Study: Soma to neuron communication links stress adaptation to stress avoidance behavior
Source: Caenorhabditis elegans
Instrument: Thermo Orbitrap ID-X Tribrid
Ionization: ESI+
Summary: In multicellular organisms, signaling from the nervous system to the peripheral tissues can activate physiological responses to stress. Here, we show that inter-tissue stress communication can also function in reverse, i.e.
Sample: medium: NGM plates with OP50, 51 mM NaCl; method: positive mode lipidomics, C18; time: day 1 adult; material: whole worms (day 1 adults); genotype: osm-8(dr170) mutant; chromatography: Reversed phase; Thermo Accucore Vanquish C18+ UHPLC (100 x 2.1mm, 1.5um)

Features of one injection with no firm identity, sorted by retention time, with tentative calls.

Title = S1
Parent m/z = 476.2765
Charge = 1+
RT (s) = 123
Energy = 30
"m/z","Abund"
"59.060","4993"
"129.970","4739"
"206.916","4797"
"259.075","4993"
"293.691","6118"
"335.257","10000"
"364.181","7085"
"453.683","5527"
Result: Composition C23H43NO7P+; not identified further. A better scan would help confirm this. The spectrum may be mixed.

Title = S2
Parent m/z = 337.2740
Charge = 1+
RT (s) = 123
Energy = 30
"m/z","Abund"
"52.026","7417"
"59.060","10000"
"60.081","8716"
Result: Best ion formula, uncertain: C21H37O3+. A better scan would help confirm this. Much of the strong signal is not assigned to this ion. The spectrum may be mixed.

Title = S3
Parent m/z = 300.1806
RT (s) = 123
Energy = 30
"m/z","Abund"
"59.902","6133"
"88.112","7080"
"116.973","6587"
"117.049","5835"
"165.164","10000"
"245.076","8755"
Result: Best ion formula, uncertain: C15H26NO5+. Much of the strong signal is not assigned to this ion.

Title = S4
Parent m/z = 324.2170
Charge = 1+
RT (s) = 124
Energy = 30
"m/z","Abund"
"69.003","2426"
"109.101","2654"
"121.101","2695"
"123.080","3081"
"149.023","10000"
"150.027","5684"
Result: Best ion formula, uncertain: C18H30NO4+. Likely class: Benzene and substituted derivatives. Confidence 0.78.
Peak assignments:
109.101 = C8H13+
121.101 = C9H13+
123.080 = C8H11O+
149.023 = C8H5O3+ loss of C10H25NO
Chance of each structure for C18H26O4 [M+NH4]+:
Dipentyl phthalate, CCCCCOC(=O)c1ccccc1C(=O)OCCCCC 0.26
other 0.74

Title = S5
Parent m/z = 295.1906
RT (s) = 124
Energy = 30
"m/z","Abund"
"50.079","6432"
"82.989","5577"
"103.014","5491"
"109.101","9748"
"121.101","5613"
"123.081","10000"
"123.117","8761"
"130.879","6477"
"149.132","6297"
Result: Best ion formula, uncertain: C17H27O4+. Confidence 0.65. The spectrum may be mixed.
Peak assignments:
109.101 = C8H13+ loss of C9H14O4
121.101 = C9H13+ loss of C8H14O4
123.081 = C8H11O+ loss of C9H16O3
123.117 = C9H15+ loss of C8H12O4
149.132 = C11H17+ loss of C6H10O4

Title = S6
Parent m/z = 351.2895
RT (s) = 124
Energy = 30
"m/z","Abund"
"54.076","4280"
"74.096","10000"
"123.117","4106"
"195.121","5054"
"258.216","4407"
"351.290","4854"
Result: Best ion formula, uncertain: C22H39O3+. A better scan would help confirm this. Much of the strong signal is not assigned to this ion. The spectrum may be mixed.

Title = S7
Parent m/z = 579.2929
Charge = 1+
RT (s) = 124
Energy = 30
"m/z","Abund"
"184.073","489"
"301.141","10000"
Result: Best ion formula, uncertain: C32H44NaO8+. Confidence 0.86.
Peak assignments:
301.141 = C16H22NaO4+

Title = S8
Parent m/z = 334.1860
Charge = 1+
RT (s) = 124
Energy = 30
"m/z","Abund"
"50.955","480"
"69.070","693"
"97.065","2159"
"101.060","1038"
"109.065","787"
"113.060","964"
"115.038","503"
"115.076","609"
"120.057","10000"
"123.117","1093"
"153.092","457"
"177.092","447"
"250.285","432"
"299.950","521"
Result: Best ion formula, uncertain: C15H28NO7+. A better scan would help confirm this. Confidence 0.88. The spectrum may be mixed.
Peak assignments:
69.070 = C5H9+
97.065 = C6H9O+
101.060 = C5H9O2+
109.065 = C7H9O+
113.060 = C6H9O2+
115.038 = C5H7O3+
115.076 = C6H11O2+
120.057 = C8H8O+•
123.117 = C9H15+

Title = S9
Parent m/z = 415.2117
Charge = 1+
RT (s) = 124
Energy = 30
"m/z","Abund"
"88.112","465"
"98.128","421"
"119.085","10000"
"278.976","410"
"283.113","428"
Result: Best ion formula, uncertain: C24H31O6+. Confidence 0.82.
Peak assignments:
119.085 = C9H11+
Chance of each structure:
Schizandrin, COc1cc2c(c(OC)c1OC)-c1c(cc(OC)c(OC)c1OC)CC(C)(O)C(C)C2 as [M+H-H2O]+ 0.29
Dimethyldibenzylidene sorbitol, Cc1ccc(C2OC3COC(c4ccc(C)c(C)c4)OC3C(C(O)CO)O2)cc1C as [M+H]+ 0.05
CCc1ccc(C2OC3COC(c4ccc(CC)cc4)OC3C(C(O)CO)O2)cc1 as [M+H]+ 0.03
other 0.63

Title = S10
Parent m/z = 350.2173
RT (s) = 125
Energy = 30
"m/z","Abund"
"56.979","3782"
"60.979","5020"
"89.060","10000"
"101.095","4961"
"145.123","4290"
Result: Composition C16H32NO7+; not identified further. A better scan would help confirm this. Confidence 0.93.
Peak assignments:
89.060 = C4H9O2+
101.095 = C6H13O+
145.123 = C8H17O2+

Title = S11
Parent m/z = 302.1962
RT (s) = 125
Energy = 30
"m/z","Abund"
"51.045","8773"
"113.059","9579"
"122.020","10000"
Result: Best ion formula, uncertain: C15H28NO5+. A better scan would help confirm this. The spectrum may be mixed.

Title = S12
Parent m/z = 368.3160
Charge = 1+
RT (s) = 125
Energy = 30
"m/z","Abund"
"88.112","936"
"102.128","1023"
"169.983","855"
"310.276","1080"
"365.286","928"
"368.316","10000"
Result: Composition C22H42NO3+; not identified further. A better scan would help confirm this.

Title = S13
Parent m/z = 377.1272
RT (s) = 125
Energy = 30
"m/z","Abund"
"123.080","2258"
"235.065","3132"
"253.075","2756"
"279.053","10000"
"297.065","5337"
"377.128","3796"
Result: Small ions: 123.080 C8H11O+. Candidate ion formulas, none certain: C16H27O6P2+ 0.28. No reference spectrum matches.

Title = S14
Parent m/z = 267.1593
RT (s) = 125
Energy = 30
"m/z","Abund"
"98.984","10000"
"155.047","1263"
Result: Composition C15H23O4+; not identified further. A better scan would help confirm this. Much of the strong signal is not assigned to this ion. The spectrum may be mixed.

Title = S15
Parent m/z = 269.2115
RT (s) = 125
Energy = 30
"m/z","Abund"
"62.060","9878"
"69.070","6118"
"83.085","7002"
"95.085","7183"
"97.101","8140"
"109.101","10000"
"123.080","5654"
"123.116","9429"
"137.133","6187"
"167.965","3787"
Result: Best ion formula, uncertain: C16H29O3+. Confidence 0.55. The spectrum may be mixed.
Peak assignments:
69.070 = C5H9+
83.085 = C6H11+ loss of C10H18O3
95.085 = C7H11+ loss of C9H18O3
97.101 = C7H13+ loss of C9H16O3
109.101 = C8H13+ loss of C8H16O3
123.080 = C8H11O+ loss of C8H18O2
123.116 = C9H15+ loss of C7H14O3
137.133 = C10H17+ loss of C6H12O3

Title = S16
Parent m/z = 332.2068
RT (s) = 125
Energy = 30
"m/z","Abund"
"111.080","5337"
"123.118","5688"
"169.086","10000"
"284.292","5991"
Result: Best ion formula, uncertain: C16H30NO6+. A better scan would help confirm this. Confidence 0.77.
Peak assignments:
111.080 = C7H11O+
169.086 = C9H13O3+ loss of C7H17NO3
